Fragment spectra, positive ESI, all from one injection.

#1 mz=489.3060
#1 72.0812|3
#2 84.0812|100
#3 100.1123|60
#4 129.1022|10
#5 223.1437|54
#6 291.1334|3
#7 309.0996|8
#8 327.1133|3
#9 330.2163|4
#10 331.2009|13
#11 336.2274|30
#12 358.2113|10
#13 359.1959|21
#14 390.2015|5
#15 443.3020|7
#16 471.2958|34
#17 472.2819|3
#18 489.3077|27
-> C26H41N4O5+; most likely C26H40N4O5 as [M+H]+. No structure assigned. Likely class: Carboxylic acids and derivatives. Confidence 0.84. tR 4.4 min.
Assigned peaks: m/z 84.0812 C5H10N+ | m/z 100.1123 C6H14N+ | m/z 129.1022 C6H13N2O+ | m/z 223.1437 C12H19N2O2+ | m/z 330.2163 C19H28N3O2+ | m/z 331.2009 C19H27N2O3+ | m/z 336.2274 C18H30N3O3+ | m/z 358.2113 C20H28N3O3+ | m/z 359.1959 C20H27N2O4+ | m/z 390.2015 C20H28N3O5+ | m/z 443.3020 C25H39N4O3+ | m/z 471.2958 C26H39N4O4+ | m/z 489.3077 precursor
Ranked candidates for C26H40N4O5 [M+H]+: 0.09 CC(C)CC1NC(=O)C(NC(=O)C2CCCN2C)C(C(C)C)Oc2ccc(cc2)C(O)CNC1=O (in silico) | 0.03 CCC(C)C1NC(=O)C(NC(=O)C(N)C(C)(O)CC)C(C(C)C)Oc2ccc(cc2)C=CNC1=O (in silico) | 0.88 something else

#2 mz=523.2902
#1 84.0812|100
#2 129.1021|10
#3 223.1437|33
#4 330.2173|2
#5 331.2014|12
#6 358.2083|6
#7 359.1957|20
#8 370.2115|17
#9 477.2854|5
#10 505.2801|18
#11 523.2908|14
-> Losses from the precursor: H2O to 505.2801. Fragments with one fitting formula: 84.0812 C5H10N+. Often a marker: 84.0812 (lysine or pipecolate immonium); isomers are possible. Tentative formulas, best first: C29H39N4O5+ 0.27. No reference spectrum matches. tR 4.5 min.

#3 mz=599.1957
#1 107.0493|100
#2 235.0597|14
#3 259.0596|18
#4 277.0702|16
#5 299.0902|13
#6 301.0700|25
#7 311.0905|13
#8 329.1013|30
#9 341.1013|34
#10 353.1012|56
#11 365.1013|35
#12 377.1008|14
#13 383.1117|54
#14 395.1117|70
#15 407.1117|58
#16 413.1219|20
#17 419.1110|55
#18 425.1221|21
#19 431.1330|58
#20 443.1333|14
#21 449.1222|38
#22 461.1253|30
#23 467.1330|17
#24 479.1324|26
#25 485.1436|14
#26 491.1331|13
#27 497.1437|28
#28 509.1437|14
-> Tentatively Phloretin + C-Hex, C-Hex, O=C(CCc1ccc(O)cc1)c1c(O)c(C2OC(CO)C(O)C(O)C2O)c(O)c(C2OC(CO)C(O)C(O)C2O)c1O (C27H34O15, [M+H]+). Likely class: Linear 1,3-diarylpropanoids. Confidence 0.52. tR 4.4 min.
Assigned peaks: m/z 107.0493 C7H7O+ | m/z 235.0597 C12H11O5+ | m/z 259.0596 C14H11O5+ | m/z 277.0702 C14H13O6+ | m/z 299.0902 C17H15O5+ | m/z 301.0700 C16H13O6+ | m/z 311.0905 C18H15O5+ | m/z 329.1013 C18H17O6+ | m/z 341.1013 C19H17O6+ | m/z 419.1110 C24H19O7+ | m/z 431.1330 C22H23O9+ | m/z 449.1222 C25H21O8+ | m/z 467.1330 C25H23O9+ | m/z 479.1324 C26H23O9+ | m/z 485.1436 C25H25O10+ | m/z 497.1437 C26H25O10+ | m/z 509.1437 C27H25O10+
Ranked candidates for C27H34O15 [M+H]+: 0.52 Phloretin + C-Hex, C-Hex, O=C(CCc1ccc(O)cc1)c1c(O)c(C2OC(CO)C(O)C(O)C2O)c(O)c(C2OC(CO)C(O)C(O)C2O)c1O | 0.03 O=C(CCc1cc(C2OC(CO)C(O)C(O)C2O)c(O)c(C2OC(CO)C(O)C(O)C2O)c1)c1c(O)cc(O)cc1O | 0.45 something else

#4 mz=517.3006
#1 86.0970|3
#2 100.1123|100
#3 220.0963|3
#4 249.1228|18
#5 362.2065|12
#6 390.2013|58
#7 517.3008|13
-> Tentative composition C27H41N4O6+. Confidence 0.68. tR 4.4 min.
Assigned peaks: m/z 100.1123 C6H14N+ | m/z 249.1228 C13H17N2O3+ | m/z 362.2065 C19H28N3O4+ | m/z 390.2013 C20H28N3O5+ | m/z 517.3008 precursor

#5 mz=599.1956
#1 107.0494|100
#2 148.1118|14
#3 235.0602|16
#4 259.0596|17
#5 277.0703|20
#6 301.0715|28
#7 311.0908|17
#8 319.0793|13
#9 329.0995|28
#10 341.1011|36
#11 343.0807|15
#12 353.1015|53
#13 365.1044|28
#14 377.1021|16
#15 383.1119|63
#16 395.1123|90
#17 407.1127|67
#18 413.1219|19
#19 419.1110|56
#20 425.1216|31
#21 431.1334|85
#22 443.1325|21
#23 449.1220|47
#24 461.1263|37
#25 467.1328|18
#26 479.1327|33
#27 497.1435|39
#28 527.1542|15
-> Tentatively Phloretin + C-Hex, C-Hex, O=C(CCc1ccc(O)cc1)c1c(O)c(C2OC(CO)C(O)C(O)C2O)c(O)c(C2OC(CO)C(O)C(O)C2O)c1O (C27H34O15, [M+H]+). Confidence 0.52. tR 4.4 min.
Assigned peaks: m/z 107.0494 C7H7O+ | m/z 235.0602 C12H11O5+ | m/z 259.0596 C14H11O5+ | m/z 277.0703 C14H13O6+ | m/z 301.0715 C16H13O6+ | m/z 311.0908 C18H15O5+ | m/z 341.1011 C19H17O6+ | m/z 343.0807 C18H15O7+ | m/z 419.1110 C24H19O7+ | m/z 431.1334 C22H23O9+ | m/z 449.1220 C25H21O8+ | m/z 467.1328 C25H23O9+ | m/z 479.1327 C26H23O9+ | m/z 497.1435 C26H25O10+ | m/z 527.1542 C27H27O11+
Ranked candidates for C27H34O15 [M+H]+: 0.52 Phloretin + C-Hex, C-Hex, O=C(CCc1ccc(O)cc1)c1c(O)c(C2OC(CO)C(O)C(O)C2O)c(O)c(C2OC(CO)C(O)C(O)C2O)c1O | 0.03 O=C(CCc1cc(C2OC(CO)C(O)C(O)C2O)c(O)c(C2OC(CO)C(O)C(O)C2O)c1)c1c(O)cc(O)cc1O | 0.45 something else

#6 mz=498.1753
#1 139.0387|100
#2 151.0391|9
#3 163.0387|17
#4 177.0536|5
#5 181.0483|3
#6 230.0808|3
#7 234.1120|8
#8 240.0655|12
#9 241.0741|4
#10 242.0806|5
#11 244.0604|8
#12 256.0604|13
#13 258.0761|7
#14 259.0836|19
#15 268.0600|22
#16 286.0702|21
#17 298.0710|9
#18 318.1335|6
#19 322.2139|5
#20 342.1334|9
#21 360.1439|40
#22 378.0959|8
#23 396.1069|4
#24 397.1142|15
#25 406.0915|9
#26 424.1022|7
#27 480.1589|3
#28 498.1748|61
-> C26H28NO9+; most likely C26H27NO9 as [M+H]+. No structure assigned. Confidence 0.90. tR 4.4 min.
Assigned peaks: m/z 139.0387 C7H7O3+ | m/z 151.0391 C8H7O3+ | m/z 163.0387 C9H7O3+ | m/z 234.1120 C13H16NO3+ | m/z 240.0655 C14H10NO3+ | m/z 242.0806 C14H12NO3+ | m/z 244.0604 C13H10NO4+ | m/z 256.0604 C14H10NO4+ | m/z 258.0761 C14H12NO4+ | m/z 259.0836 C14H13NO4+• | m/z 268.0600 C15H10NO4+ | m/z 286.0702 C15H12NO5+ | m/z 298.0710 C16H12NO5+ | m/z 318.1335 C17H20NO5+ | m/z 342.1334 C19H20NO5+ | m/z 360.1439 C19H22NO6+ | m/z 378.0959 C21H16NO6+ | m/z 397.1142 C21H19NO7+• | m/z 424.1022 C22H18NO8+ | m/z 498.1748 precursor

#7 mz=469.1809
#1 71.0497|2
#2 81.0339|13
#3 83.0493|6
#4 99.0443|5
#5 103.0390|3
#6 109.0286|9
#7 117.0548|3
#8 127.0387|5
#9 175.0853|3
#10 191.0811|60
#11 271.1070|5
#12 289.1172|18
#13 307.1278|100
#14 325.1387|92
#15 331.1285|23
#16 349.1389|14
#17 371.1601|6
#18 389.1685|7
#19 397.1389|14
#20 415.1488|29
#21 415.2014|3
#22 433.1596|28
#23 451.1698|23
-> Tentative composition C21H29N2O10+. Confidence 0.85. tR 4.4 min.
Assigned peaks: m/z 81.0339 C5H5O+ | m/z 83.0493 C5H7O+ | m/z 99.0443 C5H7O2+ | m/z 109.0286 C6H5O2+ | m/z 127.0387 C6H7O3+ | m/z 191.0811 C10H11N2O2+ | m/z 271.1070 C15H15N2O3+ | m/z 289.1172 C15H17N2O4+ | m/z 307.1278 C15H19N2O5+ | m/z 325.1387 C15H21N2O6+ | m/z 331.1285 C17H19N2O5+ | m/z 349.1389 C17H21N2O6+ | m/z 371.1601 C20H23N2O5+ | m/z 397.1389 C21H21N2O6+ | m/z 415.1488 C21H23N2O7+ | m/z 433.1596 C21H25N2O8+ | m/z 451.1698 C21H27N2O9+

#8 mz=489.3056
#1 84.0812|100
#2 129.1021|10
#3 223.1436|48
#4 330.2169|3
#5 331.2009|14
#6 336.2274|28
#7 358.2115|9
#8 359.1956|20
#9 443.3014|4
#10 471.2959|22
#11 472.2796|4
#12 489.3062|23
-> C26H41N4O5+; most likely C26H40N4O5 as [M+H]+. No structure assigned. Confidence 0.85. tR 4.4 min.
Assigned peaks: m/z 84.0812 C5H10N+ | m/z 129.1021 C6H13N2O+ | m/z 223.1436 C12H19N2O2+ | m/z 331.2009 C19H27N2O3+ | m/z 336.2274 C18H30N3O3+ | m/z 358.2115 C20H28N3O3+ | m/z 359.1956 C20H27N2O4+ | m/z 471.2959 C26H39N4O4+ | m/z 489.3062 precursor
Ranked candidates for C26H40N4O5 [M+H]+: 0.09 CC(C)CC1NC(=O)C(NC(=O)C2CCCN2C)C(C(C)C)Oc2ccc(cc2)C(O)CNC1=O (in silico) | 0.03 CCC(C)C1NC(=O)C(NC(=O)C(N)C(C)(O)CC)C(C(C)C)Oc2ccc(cc2)C=CNC1=O (in silico) | 0.88 something else

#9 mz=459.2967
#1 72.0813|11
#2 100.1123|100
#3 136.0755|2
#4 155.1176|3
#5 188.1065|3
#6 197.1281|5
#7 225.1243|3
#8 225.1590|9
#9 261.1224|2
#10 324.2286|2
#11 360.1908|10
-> C25H39N4O4+; most likely C25H38N4O4 as [M+H]+. No structure assigned. Likely class: Carboxylic acids and derivatives. Confidence 0.86. tR 4.5 min.
Assigned peaks: m/z 72.0813 C4H10N+ | m/z 100.1123 C6H14N+ | m/z 197.1281 C10H17N2O2+ | m/z 225.1590 C12H21N2O2+ | m/z 360.1908 C19H26N3O4+

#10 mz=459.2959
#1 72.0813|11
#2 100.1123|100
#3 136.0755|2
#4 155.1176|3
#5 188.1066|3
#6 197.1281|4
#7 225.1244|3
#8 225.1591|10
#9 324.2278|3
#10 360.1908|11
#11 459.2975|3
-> C25H39N4O4+; most likely C25H38N4O4 as [M+H]+. No structure assigned. Likely class: Carboxylic acids and derivatives. Confidence 0.86. tR 4.5 min.
Assigned peaks: m/z 72.0813 C4H10N+ | m/z 100.1123 C6H14N+ | m/z 197.1281 C10H17N2O2+ | m/z 225.1591 C12H21N2O2+ | m/z 360.1908 C19H26N3O4+ | m/z 459.2975 precursor

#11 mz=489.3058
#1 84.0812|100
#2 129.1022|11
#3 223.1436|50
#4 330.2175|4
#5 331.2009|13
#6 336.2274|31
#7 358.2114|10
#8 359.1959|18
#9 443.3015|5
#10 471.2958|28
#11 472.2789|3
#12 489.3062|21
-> C26H41N4O5+; most likely C26H40N4O5 as [M+H]+. No structure assigned. Likely class: Carboxylic acids and derivatives. Confidence 0.85. tR 4.4 min.
Assigned peaks: m/z 84.0812 C5H10N+ | m/z 129.1022 C6H13N2O+ | m/z 223.1436 C12H19N2O2+ | m/z 330.2175 C19H28N3O2+ | m/z 331.2009 C19H27N2O3+ | m/z 336.2274 C18H30N3O3+ | m/z 358.2114 C20H28N3O3+ | m/z 359.1959 C20H27N2O4+ | m/z 443.3015 C25H39N4O3+ | m/z 471.2958 C26H39N4O4+ | m/z 489.3062 precursor
Ranked candidates for C26H40N4O5 [M+H]+: 0.09 CC(C)CC1NC(=O)C(NC(=O)C2CCCN2C)C(C(C)C)Oc2ccc(cc2)C(O)CNC1=O (in silico) | 0.03 CCC(C)C1NC(=O)C(NC(=O)C(N)C(C)(O)CC)C(C(C)C)Oc2ccc(cc2)C=CNC1=O (in silico) | 0.88 something else

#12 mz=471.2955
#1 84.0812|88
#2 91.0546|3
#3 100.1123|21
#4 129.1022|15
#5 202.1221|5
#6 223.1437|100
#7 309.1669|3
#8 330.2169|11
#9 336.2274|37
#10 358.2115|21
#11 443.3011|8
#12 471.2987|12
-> Tentatively Ceanothine C, CC(C)CC1NC(=O)C(NC(=O)C2CCCN2C)C(C(C)C)Oc2ccc(cc2)C=CNC1=O or a related isomer (C26H38N4O4, [M+H]+). Confidence 0.51. tR 4.4 min.
Assigned peaks: m/z 84.0812 C5H10N+ | m/z 100.1123 C6H14N+ | m/z 129.1022 C6H13N2O+ | m/z 202.1221 C13H16NO+ | m/z 223.1437 C12H19N2O2+ | m/z 330.2169 C19H28N3O2+ | m/z 336.2274 C18H30N3O3+ | m/z 358.2115 C20H28N3O3+ | m/z 443.3011 C25H39N4O3+ | m/z 471.2987 precursor
Ranked candidates for C26H38N4O4 [M+H]+: 0.23 Ceanothine C, CC(C)CC1NC(=O)C(NC(=O)C2CCCN2C)C(C(C)C)Oc2ccc(cc2)C=CNC1=O | 0.07 CCC(C)C1NC(=O)C(NC(=O)C2CCCN2C)C(C(C)C)Oc2ccc(cc2)C=CNC1=O (in silico) | 0.06 CCCCC1NC(=O)C(NC(=O)C2CCCN2C)C(C(C)C)Oc2ccc(cc2)C=CNC1=O | 0.05 CCC1(C)Oc2ccc(cc2)C=CNC(=O)C(CC(C)C)NC(=O)C1NC(=O)C1CCCN1C | 0.59 something else

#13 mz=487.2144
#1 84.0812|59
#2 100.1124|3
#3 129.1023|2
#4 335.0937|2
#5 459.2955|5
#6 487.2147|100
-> Fragments with one fitting formula: 100.1124 C6H14N+, 84.0812 C5H10N+. Often a marker: 84.0812 (lysine or pipecolate immonium); isomers are possible. Tentative formulas, best first: C18H35N2O13+ 0.18. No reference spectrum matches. tR 4.5 min.

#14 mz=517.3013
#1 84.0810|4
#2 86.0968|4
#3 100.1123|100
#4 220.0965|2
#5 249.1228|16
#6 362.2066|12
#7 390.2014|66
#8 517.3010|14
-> Tentative composition C27H41N4O6+. Confidence 0.68. tR 4.4 min.
Assigned peaks: m/z 84.0810 C5H10N+ | m/z 86.0968 C5H12N+ | m/z 100.1123 C6H14N+ | m/z 249.1228 C13H17N2O3+ | m/z 362.2066 C19H28N3O4+ | m/z 390.2014 C20H28N3O5+ | m/z 517.3010 precursor

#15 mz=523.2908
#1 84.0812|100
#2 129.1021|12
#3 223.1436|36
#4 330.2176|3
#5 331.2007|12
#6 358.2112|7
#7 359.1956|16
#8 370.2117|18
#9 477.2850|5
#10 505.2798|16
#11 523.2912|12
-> Losses from the precursor: H2O to 505.2798. Fragments with one fitting formula: 84.0812 C5H10N+. Often a marker: 84.0812 (lysine or pipecolate immonium); isomers are possible. Tentative formulas, best first: C29H39N4O5+ 0.32. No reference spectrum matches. tR 4.5 min.

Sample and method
Organism: Ceanothus americanus
Mass spectrometer: Orbitrap Fusion
Study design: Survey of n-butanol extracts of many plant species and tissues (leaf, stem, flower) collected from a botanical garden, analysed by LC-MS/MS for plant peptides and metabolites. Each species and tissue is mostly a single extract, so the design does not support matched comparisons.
Material: stem
Setting: botanical garden, adult live plants
Title: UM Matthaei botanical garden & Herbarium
